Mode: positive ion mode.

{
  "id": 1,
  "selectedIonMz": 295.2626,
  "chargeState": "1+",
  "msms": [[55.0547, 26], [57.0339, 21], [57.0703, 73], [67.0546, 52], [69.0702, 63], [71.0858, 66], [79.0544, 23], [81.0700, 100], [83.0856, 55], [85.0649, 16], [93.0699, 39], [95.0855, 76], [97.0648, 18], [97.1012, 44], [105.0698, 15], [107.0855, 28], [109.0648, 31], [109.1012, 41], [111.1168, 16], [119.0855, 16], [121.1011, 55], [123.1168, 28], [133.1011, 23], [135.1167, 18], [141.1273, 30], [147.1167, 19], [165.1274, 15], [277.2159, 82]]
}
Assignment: Tentatively the lipid FA 18:1;O methyl ester (C19H36O3, [M+H-H2O]+). Estimated probability 0.63. Observed at 8.1 min.
Peak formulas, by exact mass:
- m/z 55.0547 C4H7+
- m/z 57.0339 C3H5O+
- m/z 57.0703 C4H9+
- m/z 67.0546 C5H7+
- m/z 69.0702 C5H9+
- m/z 71.0858 C5H11+
- m/z 79.0544 C6H7+
- m/z 81.0700 C6H9+
- m/z 83.0856 C6H11+
- m/z 85.0649 C5H9O+
- m/z 93.0699 C7H9+
- m/z 95.0855 C7H11+
- m/z 97.0648 C6H9O+
- m/z 97.1012 C7H13+
- m/z 105.0698 C8H9+
- m/z 107.0855 C8H11+
- m/z 109.0648 C7H9O+
- m/z 109.1012 C8H13+
- m/z 111.1168 C8H15+
- m/z 119.0855 C9H11+
- m/z 121.1011 C9H13+
- m/z 123.1168 C9H15+
- m/z 133.1011 C10H13+
- m/z 135.1167 C10H15+
- m/z 141.1273 C9H17O+
- m/z 147.1167 C11H15+
- m/z 165.1274 C11H17O+

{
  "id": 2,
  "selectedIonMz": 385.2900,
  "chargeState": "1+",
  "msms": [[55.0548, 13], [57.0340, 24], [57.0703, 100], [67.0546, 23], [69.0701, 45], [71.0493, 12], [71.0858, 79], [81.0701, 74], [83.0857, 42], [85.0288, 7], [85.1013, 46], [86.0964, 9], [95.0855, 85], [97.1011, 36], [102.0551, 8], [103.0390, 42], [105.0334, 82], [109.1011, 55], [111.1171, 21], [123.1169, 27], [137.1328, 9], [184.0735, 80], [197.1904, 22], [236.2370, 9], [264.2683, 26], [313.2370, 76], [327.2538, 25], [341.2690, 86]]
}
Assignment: Fragments with one fitting formula: 137.1328 C10H17+, 123.1169 C9H15+, 111.1171 C8H15+, 109.1011 C8H13+, 103.0390 C4H7O3+, 102.0551 C4H8NO2+, 97.1011 C7H13+, 95.0855 C7H11+, 86.0964 C5H12N+, 85.1013 C6H13+, 85.0288 C4H5O2+, 83.0857 C6H11+, 81.0701 C6H9+, 71.0858 C5H11+, 71.0493 C4H7O+, 69.0701 C5H9+, 67.0546 C5H7+, 57.0703 C4H9+, 57.0340 C3H5O+, 55.0548 C4H7+. Observed at 8.2 min.

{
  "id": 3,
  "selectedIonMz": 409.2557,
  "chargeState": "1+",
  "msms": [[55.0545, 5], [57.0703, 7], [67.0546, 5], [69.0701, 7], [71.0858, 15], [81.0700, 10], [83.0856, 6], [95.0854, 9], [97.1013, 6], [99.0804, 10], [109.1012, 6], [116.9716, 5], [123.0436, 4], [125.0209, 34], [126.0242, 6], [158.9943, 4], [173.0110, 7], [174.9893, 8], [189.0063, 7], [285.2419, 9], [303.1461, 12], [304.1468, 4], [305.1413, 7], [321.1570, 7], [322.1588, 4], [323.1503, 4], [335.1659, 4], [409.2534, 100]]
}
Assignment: Fragments with one fitting formula: 109.1012 C8H13+, 99.0804 C6H11O+, 97.1013 C7H13+, 95.0854 C7H11+, 83.0856 C6H11+, 81.0700 C6H9+, 71.0858 C5H11+, 69.0701 C5H9+, 67.0546 C5H7+, 57.0703 C4H9+, 55.0545 C4H7+. Observed at 8.2 min.

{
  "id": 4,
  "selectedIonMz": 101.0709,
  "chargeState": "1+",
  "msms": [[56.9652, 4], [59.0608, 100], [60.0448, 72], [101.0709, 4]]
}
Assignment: Ion formula probably C4H9N2O+. Estimated probability 0.88. Observed at 8.3 min.
Peak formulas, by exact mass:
- m/z 59.0608 C2H7N2+ (C2H2O lost)
- m/z 60.0448 C2H6NO+ (C2H3N lost)
- m/z 101.0709 precursor

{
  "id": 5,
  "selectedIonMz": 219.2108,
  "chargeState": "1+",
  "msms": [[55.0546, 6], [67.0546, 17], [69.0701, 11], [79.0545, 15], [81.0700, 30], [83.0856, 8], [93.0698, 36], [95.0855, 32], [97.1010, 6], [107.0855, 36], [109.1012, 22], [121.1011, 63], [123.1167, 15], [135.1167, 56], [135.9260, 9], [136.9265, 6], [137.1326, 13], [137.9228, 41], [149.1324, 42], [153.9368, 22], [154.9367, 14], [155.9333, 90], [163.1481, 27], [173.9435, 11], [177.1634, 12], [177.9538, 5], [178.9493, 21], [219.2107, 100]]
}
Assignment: Ion formula C16H27+; adduct and structure open. Estimated probability 0.99. Observed at 8.3 min.
Peak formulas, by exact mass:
- m/z 55.0546 C4H7+
- m/z 67.0546 C5H7+
- m/z 69.0701 C5H9+
- m/z 79.0545 C6H7+
- m/z 81.0700 C6H9+
- m/z 83.0856 C6H11+
- m/z 93.0698 C7H9+
- m/z 95.0855 C7H11+
- m/z 97.1010 C7H13+
- m/z 107.0855 C8H11+
- m/z 109.1012 C8H13+
- m/z 121.1011 C9H13+ (C7H14 lost)
- m/z 123.1167 C9H15+ (C7H12 lost)
- m/z 135.1167 C10H15+ (C6H12 lost)
- m/z 137.1326 C10H17+ (C6H10 lost)
- m/z 149.1324 C11H17+ (C5H10 lost)
- m/z 163.1481 C12H19+ (C4H8 lost)
- m/z 177.1634 C13H21+ (C3H6 lost)
- m/z 219.2107 precursor

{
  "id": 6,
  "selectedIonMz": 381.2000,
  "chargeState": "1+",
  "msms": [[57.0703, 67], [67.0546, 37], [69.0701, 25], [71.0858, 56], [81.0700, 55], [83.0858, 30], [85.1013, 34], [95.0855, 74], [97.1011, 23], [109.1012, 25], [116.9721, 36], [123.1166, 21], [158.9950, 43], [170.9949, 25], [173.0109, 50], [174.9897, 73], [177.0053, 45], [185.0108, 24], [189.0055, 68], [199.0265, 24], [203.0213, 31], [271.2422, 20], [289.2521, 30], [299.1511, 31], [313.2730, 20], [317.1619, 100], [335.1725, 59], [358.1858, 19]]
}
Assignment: Fragments with one fitting formula: 123.1166 C9H15+, 109.1012 C8H13+, 97.1011 C7H13+, 95.0855 C7H11+, 85.1013 C6H13+, 83.0858 C6H11+, 81.0700 C6H9+, 71.0858 C5H11+, 69.0701 C5H9+, 67.0546 C5H7+, 57.0703 C4H9+. Observed at 8.4 min.

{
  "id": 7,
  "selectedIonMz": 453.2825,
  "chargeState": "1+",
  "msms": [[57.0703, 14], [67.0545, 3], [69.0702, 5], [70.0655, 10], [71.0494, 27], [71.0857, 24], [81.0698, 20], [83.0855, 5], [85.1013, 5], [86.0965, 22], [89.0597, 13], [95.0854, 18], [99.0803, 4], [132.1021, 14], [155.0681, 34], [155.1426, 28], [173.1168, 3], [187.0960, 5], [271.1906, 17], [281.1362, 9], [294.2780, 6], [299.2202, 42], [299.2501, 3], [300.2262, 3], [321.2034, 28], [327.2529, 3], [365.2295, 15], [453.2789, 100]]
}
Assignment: Fragments with one fitting formula: 132.1021 C6H14NO2+, 99.0803 C6H11O+, 95.0854 C7H11+, 89.0597 C4H9O2+, 86.0965 C5H12N+, 85.1013 C6H13+, 83.0855 C6H11+, 81.0698 C6H9+, 71.0857 C5H11+, 71.0494 C4H7O+, 70.0655 C4H8N+, 69.0702 C5H9+, 67.0545 C5H7+, 57.0703 C4H9+. Observed at 8.4 min.

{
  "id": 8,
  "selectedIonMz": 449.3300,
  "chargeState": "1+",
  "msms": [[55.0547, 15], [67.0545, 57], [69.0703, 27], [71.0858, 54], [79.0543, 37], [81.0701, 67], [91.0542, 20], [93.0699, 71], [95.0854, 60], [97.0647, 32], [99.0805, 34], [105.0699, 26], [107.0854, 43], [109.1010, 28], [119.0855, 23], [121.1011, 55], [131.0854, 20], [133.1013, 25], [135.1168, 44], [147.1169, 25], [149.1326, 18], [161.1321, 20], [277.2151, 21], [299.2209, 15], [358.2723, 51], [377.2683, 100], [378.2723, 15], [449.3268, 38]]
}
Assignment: Fragments with one fitting formula: 161.1321 C12H17+, 149.1326 C11H17+, 147.1169 C11H15+, 135.1168 C10H15+, 133.1013 C10H13+, 131.0854 C10H11+, 121.1011 C9H13+, 119.0855 C9H11+, 109.1010 C8H13+, 107.0854 C8H11+, 105.0699 C8H9+, 99.0805 C6H11O+, 97.0647 C6H9O+, 95.0854 C7H11+, 93.0699 C7H9+, 91.0542 C7H7+, 81.0701 C6H9+, 79.0543 C6H7+, 71.0858 C5H11+, 69.0703 C5H9+, 67.0545 C5H7+, 55.0547 C4H7+. Observed at 8.4 min.

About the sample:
Source given for the study: food fermentation metagenome
Instrument: Q Exactive
Preparation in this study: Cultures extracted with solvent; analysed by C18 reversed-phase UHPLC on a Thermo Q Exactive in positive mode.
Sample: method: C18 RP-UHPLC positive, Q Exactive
Study: cheese cultures - Jan 2018
MassIVE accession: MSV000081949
